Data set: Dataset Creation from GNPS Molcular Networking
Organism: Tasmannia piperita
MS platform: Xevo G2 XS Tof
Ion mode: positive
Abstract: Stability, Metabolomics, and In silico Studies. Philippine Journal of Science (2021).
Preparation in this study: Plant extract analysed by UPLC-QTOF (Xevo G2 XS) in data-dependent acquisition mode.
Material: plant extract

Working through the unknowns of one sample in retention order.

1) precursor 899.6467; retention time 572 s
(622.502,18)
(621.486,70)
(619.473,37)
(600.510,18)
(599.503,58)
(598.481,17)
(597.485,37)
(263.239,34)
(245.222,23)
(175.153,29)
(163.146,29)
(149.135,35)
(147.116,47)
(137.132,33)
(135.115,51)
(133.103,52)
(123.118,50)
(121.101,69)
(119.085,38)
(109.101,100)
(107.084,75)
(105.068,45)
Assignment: Small ions: 123.118 C9H15+, 121.101 C9H13+, 119.085 C9H11+.

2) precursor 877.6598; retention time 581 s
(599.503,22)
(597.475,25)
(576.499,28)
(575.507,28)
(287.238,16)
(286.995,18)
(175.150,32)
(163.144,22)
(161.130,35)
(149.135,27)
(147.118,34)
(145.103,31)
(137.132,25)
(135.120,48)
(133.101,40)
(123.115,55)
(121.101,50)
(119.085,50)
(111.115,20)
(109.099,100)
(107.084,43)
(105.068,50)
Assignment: Small ions: 133.101 C10H13+, 121.101 C9H13+, 119.085 C9H11+.

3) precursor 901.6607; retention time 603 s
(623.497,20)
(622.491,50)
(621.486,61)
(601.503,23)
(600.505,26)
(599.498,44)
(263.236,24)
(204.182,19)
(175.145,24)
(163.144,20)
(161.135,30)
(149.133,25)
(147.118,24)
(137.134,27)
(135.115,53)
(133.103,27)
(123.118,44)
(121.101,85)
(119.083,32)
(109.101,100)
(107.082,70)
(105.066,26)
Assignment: Small ions: 149.133 C11H17+, 123.118 C9H15+, 121.101 C9H13+.

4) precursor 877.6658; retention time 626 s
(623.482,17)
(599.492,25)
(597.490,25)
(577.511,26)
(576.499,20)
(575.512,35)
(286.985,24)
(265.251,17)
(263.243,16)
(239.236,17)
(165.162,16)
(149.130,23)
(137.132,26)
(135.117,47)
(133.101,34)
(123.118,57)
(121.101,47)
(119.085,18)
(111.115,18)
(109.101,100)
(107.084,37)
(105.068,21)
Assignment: Small ions: 135.117 C10H15+, 133.101 C10H13+, 123.118 C9H15+, 121.101 C9H13+, 119.085 C9H11+.

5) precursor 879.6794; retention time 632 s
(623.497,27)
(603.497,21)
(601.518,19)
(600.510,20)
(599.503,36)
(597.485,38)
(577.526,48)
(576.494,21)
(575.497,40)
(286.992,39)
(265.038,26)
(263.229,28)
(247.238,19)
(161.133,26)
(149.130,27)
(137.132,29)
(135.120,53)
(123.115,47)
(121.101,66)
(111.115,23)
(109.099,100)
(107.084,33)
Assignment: Tentative composition C52H96O8P+.
